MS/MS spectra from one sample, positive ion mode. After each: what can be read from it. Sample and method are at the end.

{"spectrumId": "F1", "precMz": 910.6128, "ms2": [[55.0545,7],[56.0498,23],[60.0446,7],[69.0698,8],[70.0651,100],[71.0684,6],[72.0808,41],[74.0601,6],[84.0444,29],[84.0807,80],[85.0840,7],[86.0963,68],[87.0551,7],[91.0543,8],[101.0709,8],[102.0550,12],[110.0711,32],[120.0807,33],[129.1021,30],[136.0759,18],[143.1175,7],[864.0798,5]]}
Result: Low-mass fragments fit 136.0759 C8H10NO+, 129.1021 C6H13N2O+, 120.0807 C8H10N+, 110.0711 C5H8N3+, 102.0550 C4H8NO2+, 101.0709 C4H9N2O+, 91.0543 C7H7+, 87.0551 C3H7N2O+, 86.0963 C5H12N+, 84.0807 C5H10N+, 84.0444 C4H6NO+, 74.0601 C3H8NO+, 72.0808 C4H10N+, 70.0651 C4H8N+, 69.0698 C5H9+, 60.0446 C2H6NO+, 56.0498 C3H6N+, 55.0545 C4H7+. Elutes at 5.2 min.

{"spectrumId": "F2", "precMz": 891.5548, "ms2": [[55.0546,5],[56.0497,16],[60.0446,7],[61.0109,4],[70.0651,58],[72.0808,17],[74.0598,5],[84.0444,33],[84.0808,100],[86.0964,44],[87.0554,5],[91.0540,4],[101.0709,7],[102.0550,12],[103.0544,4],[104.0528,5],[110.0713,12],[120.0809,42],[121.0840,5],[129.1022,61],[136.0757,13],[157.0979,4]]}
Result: Low-mass fragments fit 136.0757 C8H10NO+, 129.1022 C6H13N2O+, 120.0809 C8H10N+, 110.0713 C5H8N3+, 102.0550 C4H8NO2+, 101.0709 C4H9N2O+, 87.0554 C3H7N2O+, 86.0964 C5H12N+, 84.0808 C5H10N+, 84.0444 C4H6NO+, 74.0598 C3H8NO+, 72.0808 C4H10N+, 70.0651 C4H8N+, 60.0446 C2H6NO+, 56.0497 C3H6N+, 55.0546 C4H7+. Elutes at 5.2 min.

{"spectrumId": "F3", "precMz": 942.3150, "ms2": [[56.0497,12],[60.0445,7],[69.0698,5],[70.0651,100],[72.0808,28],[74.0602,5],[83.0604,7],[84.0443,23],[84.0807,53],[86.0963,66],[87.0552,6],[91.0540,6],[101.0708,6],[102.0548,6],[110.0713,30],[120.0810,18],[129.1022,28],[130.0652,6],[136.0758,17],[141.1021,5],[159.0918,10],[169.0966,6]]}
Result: Low-mass fragments fit 159.0918 C10H11N2+, 141.1021 C7H13N2O+, 136.0758 C8H10NO+, 130.0652 C9H8N+, 129.1022 C6H13N2O+, 120.0810 C8H10N+, 110.0713 C5H8N3+, 102.0548 C4H8NO2+, 101.0708 C4H9N2O+, 91.0540 C7H7+, 87.0552 C3H7N2O+, 86.0963 C5H12N+, 84.0807 C5H10N+, 84.0443 C4H6NO+, 83.0604 C4H7N2+, 74.0602 C3H8NO+, 72.0808 C4H10N+, 70.0651 C4H8N+, 60.0445 C2H6NO+, 56.0497 C3H6N+. Elutes at 5.1 min.

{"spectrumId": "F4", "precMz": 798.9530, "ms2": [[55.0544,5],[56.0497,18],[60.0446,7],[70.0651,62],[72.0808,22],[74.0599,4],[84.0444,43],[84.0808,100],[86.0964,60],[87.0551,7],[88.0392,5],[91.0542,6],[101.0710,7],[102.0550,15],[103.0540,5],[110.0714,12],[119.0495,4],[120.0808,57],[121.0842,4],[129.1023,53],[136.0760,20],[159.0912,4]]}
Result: Low-mass fragments fit 136.0760 C8H10NO+, 129.1023 C6H13N2O+, 120.0808 C8H10N+, 110.0714 C5H8N3+, 102.0550 C4H8NO2+, 101.0710 C4H9N2O+, 91.0542 C7H7+, 88.0392 C3H6NO2+, 87.0551 C3H7N2O+, 86.0964 C5H12N+, 84.0808 C5H10N+, 84.0444 C4H6NO+, 72.0808 C4H10N+, 70.0651 C4H8N+, 60.0446 C2H6NO+, 56.0497 C3H6N+. Elutes at 5.1 min.

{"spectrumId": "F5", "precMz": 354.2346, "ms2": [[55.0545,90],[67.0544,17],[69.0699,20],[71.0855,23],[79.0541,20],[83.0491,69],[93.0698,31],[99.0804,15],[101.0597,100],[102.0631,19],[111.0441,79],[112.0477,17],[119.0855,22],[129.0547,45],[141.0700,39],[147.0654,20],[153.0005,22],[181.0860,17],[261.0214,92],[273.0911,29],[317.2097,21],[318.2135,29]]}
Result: Tentative composition C20H33O5+. What was isolated is the M+1 isotope of that ion. Elutes at 5.1 min.

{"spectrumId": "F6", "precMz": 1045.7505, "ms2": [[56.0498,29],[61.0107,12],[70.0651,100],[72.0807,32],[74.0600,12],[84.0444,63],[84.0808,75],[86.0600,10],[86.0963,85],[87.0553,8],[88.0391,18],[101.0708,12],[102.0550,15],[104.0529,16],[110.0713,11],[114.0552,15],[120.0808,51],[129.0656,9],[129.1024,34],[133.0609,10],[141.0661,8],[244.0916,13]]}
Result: Low-mass fragments fit 141.0661 C6H9N2O2+, 129.1024 C6H13N2O+, 129.0656 C5H9N2O2+, 120.0808 C8H10N+, 114.0552 C5H8NO2+, 110.0713 C5H8N3+, 102.0550 C4H8NO2+, 101.0708 C4H9N2O+, 88.0391 C3H6NO2+, 87.0553 C3H7N2O+, 86.0963 C5H12N+, 86.0600 C4H8NO+, 84.0808 C5H10N+, 84.0444 C4H6NO+, 74.0600 C3H8NO+, 72.0807 C4H10N+, 70.0651 C4H8N+, 56.0498 C3H6N+. Elutes at 5.2 min.

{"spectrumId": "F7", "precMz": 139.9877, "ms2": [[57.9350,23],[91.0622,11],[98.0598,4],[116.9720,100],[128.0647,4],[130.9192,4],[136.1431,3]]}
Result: Reads as inorganic or metal-containing ion. This scan alone may not settle the call. Elutes at 5.3 min.

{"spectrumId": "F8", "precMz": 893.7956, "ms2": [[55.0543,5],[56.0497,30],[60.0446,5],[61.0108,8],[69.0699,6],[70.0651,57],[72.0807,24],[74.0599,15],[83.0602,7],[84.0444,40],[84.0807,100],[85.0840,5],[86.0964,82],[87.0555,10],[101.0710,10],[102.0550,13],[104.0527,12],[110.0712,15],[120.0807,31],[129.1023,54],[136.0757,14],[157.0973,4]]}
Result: Low-mass fragments fit 136.0757 C8H10NO+, 129.1023 C6H13N2O+, 120.0807 C8H10N+, 110.0712 C5H8N3+, 102.0550 C4H8NO2+, 101.0710 C4H9N2O+, 87.0555 C3H7N2O+, 86.0964 C5H12N+, 84.0807 C5H10N+, 84.0444 C4H6NO+, 83.0602 C4H7N2+, 74.0599 C3H8NO+, 72.0807 C4H10N+, 70.0651 C4H8N+, 69.0699 C5H9+, 56.0497 C3H6N+. Elutes at 5.2 min.

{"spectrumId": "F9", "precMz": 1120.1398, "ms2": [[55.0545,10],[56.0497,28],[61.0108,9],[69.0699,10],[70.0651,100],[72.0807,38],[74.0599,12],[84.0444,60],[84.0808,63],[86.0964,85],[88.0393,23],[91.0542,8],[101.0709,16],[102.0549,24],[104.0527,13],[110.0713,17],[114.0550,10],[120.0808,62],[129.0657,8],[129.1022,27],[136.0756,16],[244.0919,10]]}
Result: Low-mass fragments fit 136.0756 C8H10NO+, 129.1022 C6H13N2O+, 129.0657 C5H9N2O2+, 120.0808 C8H10N+, 114.0550 C5H8NO2+, 110.0713 C5H8N3+, 102.0549 C4H8NO2+, 101.0709 C4H9N2O+, 91.0542 C7H7+, 88.0393 C3H6NO2+, 86.0964 C5H12N+, 84.0808 C5H10N+, 84.0444 C4H6NO+, 74.0599 C3H8NO+, 72.0807 C4H10N+, 70.0651 C4H8N+, 69.0699 C5H9+, 56.0497 C3H6N+, 55.0545 C4H7+. Elutes at 5.1 min.

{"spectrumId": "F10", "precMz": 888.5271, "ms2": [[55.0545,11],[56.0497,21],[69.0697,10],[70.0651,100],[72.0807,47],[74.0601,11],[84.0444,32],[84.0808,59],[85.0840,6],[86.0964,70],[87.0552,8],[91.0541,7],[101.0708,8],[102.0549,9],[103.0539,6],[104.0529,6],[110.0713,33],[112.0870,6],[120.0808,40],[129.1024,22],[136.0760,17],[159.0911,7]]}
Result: Low-mass fragments fit 159.0911 C10H11N2+, 136.0760 C8H10NO+, 129.1024 C6H13N2O+, 120.0808 C8H10N+, 112.0870 C5H10N3+, 110.0713 C5H8N3+, 103.0539 C8H7+, 102.0549 C4H8NO2+, 101.0708 C4H9N2O+, 91.0541 C7H7+, 87.0552 C3H7N2O+, 86.0964 C5H12N+, 84.0808 C5H10N+, 84.0444 C4H6NO+, 74.0601 C3H8NO+, 72.0807 C4H10N+, 70.0651 C4H8N+, 69.0697 C5H9+, 56.0497 C3H6N+, 55.0545 C4H7+. Elutes at 5.2 min.

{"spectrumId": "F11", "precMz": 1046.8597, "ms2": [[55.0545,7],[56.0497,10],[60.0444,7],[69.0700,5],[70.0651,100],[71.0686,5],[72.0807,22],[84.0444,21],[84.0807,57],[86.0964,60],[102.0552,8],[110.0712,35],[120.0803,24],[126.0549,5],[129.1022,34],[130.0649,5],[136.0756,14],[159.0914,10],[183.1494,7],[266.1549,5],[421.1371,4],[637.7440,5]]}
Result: Low-mass fragments fit 159.0914 C10H11N2+, 136.0756 C8H10NO+, 129.1022 C6H13N2O+, 120.0803 C8H10N+, 110.0712 C5H8N3+, 102.0552 C4H8NO2+, 86.0964 C5H12N+, 84.0807 C5H10N+, 84.0444 C4H6NO+, 72.0807 C4H10N+, 70.0651 C4H8N+, 69.0700 C5H9+, 60.0444 C2H6NO+, 56.0497 C3H6N+, 55.0545 C4H7+. Elutes at 5.1 min.

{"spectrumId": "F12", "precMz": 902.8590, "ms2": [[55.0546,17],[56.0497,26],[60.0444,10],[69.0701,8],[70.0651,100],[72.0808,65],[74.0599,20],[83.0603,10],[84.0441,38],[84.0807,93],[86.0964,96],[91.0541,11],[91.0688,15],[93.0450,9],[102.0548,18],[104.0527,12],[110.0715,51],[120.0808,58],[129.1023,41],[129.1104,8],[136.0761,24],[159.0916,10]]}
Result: Low-mass fragments fit 159.0916 C10H11N2+, 136.0761 C8H10NO+, 129.1023 C6H13N2O+, 120.0808 C8H10N+, 110.0715 C5H8N3+, 102.0548 C4H8NO2+, 93.0450 C5H5N2+, 91.0541 C7H7+, 86.0964 C5H12N+, 84.0807 C5H10N+, 84.0441 C4H6NO+, 83.0603 C4H7N2+, 74.0599 C3H8NO+, 72.0808 C4H10N+, 70.0651 C4H8N+, 69.0701 C5H9+, 60.0444 C2H6NO+, 56.0497 C3H6N+, 55.0546 C4H7+. Elutes at 5.3 min.

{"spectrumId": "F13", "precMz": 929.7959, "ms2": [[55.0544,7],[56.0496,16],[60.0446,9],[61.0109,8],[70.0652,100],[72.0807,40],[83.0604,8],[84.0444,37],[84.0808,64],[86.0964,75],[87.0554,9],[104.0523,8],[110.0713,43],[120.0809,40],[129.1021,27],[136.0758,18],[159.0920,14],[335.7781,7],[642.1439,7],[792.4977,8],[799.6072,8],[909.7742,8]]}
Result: Low-mass fragments fit 159.0920 C10H11N2+, 136.0758 C8H10NO+, 129.1021 C6H13N2O+, 120.0809 C8H10N+, 110.0713 C5H8N3+, 87.0554 C3H7N2O+, 86.0964 C5H12N+, 84.0808 C5H10N+, 84.0444 C4H6NO+, 83.0604 C4H7N2+, 72.0807 C4H10N+, 70.0652 C4H8N+, 60.0446 C2H6NO+, 56.0496 C3H6N+, 55.0544 C4H7+. Elutes at 5.2 min.

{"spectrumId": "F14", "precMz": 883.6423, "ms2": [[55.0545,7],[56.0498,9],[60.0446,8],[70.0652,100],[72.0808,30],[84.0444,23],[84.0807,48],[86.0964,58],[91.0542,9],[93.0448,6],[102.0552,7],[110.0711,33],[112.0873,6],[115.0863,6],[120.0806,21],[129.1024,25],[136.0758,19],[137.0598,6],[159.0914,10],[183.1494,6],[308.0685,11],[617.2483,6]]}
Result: Low-mass fragments fit 159.0914 C10H11N2+, 136.0758 C8H10NO+, 129.1024 C6H13N2O+, 120.0806 C8H10N+, 115.0863 C5H11N2O+, 110.0711 C5H8N3+, 102.0552 C4H8NO2+, 93.0448 C5H5N2+, 91.0542 C7H7+, 86.0964 C5H12N+, 84.0807 C5H10N+, 84.0444 C4H6NO+, 72.0808 C4H10N+, 70.0652 C4H8N+, 60.0446 C2H6NO+, 56.0498 C3H6N+, 55.0545 C4H7+. Elutes at 5.3 min.

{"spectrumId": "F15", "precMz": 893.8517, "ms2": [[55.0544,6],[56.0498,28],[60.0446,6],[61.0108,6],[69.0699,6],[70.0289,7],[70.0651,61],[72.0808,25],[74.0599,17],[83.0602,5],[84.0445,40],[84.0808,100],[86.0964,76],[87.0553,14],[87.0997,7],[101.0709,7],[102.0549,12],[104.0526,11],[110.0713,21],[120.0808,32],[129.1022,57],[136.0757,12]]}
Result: Low-mass fragments fit 136.0757 C8H10NO+, 129.1022 C6H13N2O+, 120.0808 C8H10N+, 110.0713 C5H8N3+, 102.0549 C4H8NO2+, 101.0709 C4H9N2O+, 87.0553 C3H7N2O+, 86.0964 C5H12N+, 84.0808 C5H10N+, 84.0445 C4H6NO+, 83.0602 C4H7N2+, 74.0599 C3H8NO+, 72.0808 C4H10N+, 70.0651 C4H8N+, 70.0289 C3H4NO+, 69.0699 C5H9+, 60.0446 C2H6NO+, 56.0498 C3H6N+, 55.0544 C4H7+. Elutes at 5.2 min.

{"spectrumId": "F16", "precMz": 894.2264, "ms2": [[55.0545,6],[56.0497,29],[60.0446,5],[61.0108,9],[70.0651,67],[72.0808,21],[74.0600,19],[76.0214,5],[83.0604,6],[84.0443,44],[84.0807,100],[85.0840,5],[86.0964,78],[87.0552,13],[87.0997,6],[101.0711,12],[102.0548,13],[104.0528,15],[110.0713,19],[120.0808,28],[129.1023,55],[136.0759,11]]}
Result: Low-mass fragments fit 136.0759 C8H10NO+, 129.1023 C6H13N2O+, 120.0808 C8H10N+, 110.0713 C5H8N3+, 102.0548 C4H8NO2+, 101.0711 C4H9N2O+, 87.0552 C3H7N2O+, 86.0964 C5H12N+, 84.0807 C5H10N+, 84.0443 C4H6NO+, 83.0604 C4H7N2+, 74.0600 C3H8NO+, 72.0808 C4H10N+, 70.0651 C4H8N+, 60.0446 C2H6NO+, 56.0497 C3H6N+, 55.0545 C4H7+. Elutes at 5.1 min.

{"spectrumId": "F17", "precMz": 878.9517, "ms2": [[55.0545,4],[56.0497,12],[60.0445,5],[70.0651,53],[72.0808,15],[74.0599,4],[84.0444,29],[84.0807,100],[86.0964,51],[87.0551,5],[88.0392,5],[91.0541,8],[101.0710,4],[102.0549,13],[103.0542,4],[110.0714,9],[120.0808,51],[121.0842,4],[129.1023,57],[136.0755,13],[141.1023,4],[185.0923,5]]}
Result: Low-mass fragments fit 136.0755 C8H10NO+, 129.1023 C6H13N2O+, 120.0808 C8H10N+, 110.0714 C5H8N3+, 102.0549 C4H8NO2+, 91.0541 C7H7+, 86.0964 C5H12N+, 84.0807 C5H10N+, 84.0444 C4H6NO+, 72.0808 C4H10N+, 70.0651 C4H8N+, 60.0445 C2H6NO+, 56.0497 C3H6N+. Elutes at 5.1 min.

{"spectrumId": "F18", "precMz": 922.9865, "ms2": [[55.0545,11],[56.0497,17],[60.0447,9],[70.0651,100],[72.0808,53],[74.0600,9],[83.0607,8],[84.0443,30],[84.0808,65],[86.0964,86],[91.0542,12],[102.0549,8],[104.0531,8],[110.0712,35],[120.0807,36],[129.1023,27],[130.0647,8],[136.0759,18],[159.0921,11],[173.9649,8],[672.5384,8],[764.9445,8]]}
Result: Low-mass fragments fit 159.0921 C10H11N2+, 136.0759 C8H10NO+, 130.0647 C9H8N+, 129.1023 C6H13N2O+, 120.0807 C8H10N+, 110.0712 C5H8N3+, 102.0549 C4H8NO2+, 91.0542 C7H7+, 86.0964 C5H12N+, 84.0808 C5H10N+, 84.0443 C4H6NO+, 83.0607 C4H7N2+, 74.0600 C3H8NO+, 72.0808 C4H10N+, 70.0651 C4H8N+, 60.0447 C2H6NO+, 56.0497 C3H6N+, 55.0545 C4H7+. Elutes at 5.3 min.

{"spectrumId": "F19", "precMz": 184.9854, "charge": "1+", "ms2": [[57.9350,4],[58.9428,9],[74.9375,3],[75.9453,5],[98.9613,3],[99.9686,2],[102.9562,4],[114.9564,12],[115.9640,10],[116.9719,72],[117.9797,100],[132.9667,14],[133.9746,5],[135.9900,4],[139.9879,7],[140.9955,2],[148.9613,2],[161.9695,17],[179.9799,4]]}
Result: Reads as inorganic or metal-containing ion. Elutes at 5.3 min.

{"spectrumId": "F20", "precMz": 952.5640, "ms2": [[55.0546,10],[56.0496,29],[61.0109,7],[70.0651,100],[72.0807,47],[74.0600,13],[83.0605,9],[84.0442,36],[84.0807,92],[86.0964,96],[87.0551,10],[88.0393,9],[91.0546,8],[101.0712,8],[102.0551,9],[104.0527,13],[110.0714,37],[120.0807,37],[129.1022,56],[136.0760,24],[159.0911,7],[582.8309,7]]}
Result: Low-mass fragments fit 159.0911 C10H11N2+, 136.0760 C8H10NO+, 129.1022 C6H13N2O+, 120.0807 C8H10N+, 110.0714 C5H8N3+, 102.0551 C4H8NO2+, 101.0712 C4H9N2O+, 91.0546 C7H7+, 88.0393 C3H6NO2+, 87.0551 C3H7N2O+, 86.0964 C5H12N+, 84.0807 C5H10N+, 84.0442 C4H6NO+, 83.0605 C4H7N2+, 74.0600 C3H8NO+, 72.0807 C4H10N+, 70.0651 C4H8N+, 56.0496 C3H6N+, 55.0546 C4H7+. Elutes at 5.3 min.

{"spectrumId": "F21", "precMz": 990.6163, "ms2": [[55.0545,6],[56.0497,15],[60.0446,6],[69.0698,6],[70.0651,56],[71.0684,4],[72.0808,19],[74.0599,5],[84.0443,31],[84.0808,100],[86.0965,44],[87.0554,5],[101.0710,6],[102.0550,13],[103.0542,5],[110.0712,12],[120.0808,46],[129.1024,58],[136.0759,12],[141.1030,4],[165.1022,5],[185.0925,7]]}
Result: Low-mass fragments fit 136.0759 C8H10NO+, 129.1024 C6H13N2O+, 120.0808 C8H10N+, 110.0712 C5H8N3+, 102.0550 C4H8NO2+, 101.0710 C4H9N2O+, 87.0554 C3H7N2O+, 86.0965 C5H12N+, 84.0808 C5H10N+, 84.0443 C4H6NO+, 74.0599 C3H8NO+, 72.0808 C4H10N+, 70.0651 C4H8N+, 69.0698 C5H9+, 60.0446 C2H6NO+, 56.0497 C3H6N+, 55.0545 C4H7+. Elutes at 5.2 min.

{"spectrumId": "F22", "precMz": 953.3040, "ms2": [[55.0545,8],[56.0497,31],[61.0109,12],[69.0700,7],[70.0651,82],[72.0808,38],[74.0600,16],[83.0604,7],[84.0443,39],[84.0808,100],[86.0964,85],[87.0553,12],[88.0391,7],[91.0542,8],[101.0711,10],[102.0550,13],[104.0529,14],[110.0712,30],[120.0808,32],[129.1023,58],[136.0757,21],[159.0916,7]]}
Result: Low-mass fragments fit 159.0916 C10H11N2+, 136.0757 C8H10NO+, 129.1023 C6H13N2O+, 120.0808 C8H10N+, 110.0712 C5H8N3+, 102.0550 C4H8NO2+, 101.0711 C4H9N2O+, 91.0542 C7H7+, 88.0391 C3H6NO2+, 87.0553 C3H7N2O+, 86.0964 C5H12N+, 84.0808 C5H10N+, 84.0443 C4H6NO+, 83.0604 C4H7N2+, 74.0600 C3H8NO+, 72.0808 C4H10N+, 70.0651 C4H8N+, 69.0700 C5H9+, 56.0497 C3H6N+, 55.0545 C4H7+. Elutes at 5.2 min.

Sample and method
Organism or sample type: Mus musculus
MS platform: Q Exactive
Sample: material: cecum; extract: 70% methanol
Study: BAAT knockout mouse metabolome
Tags: Mouse, bile acid, BAAT
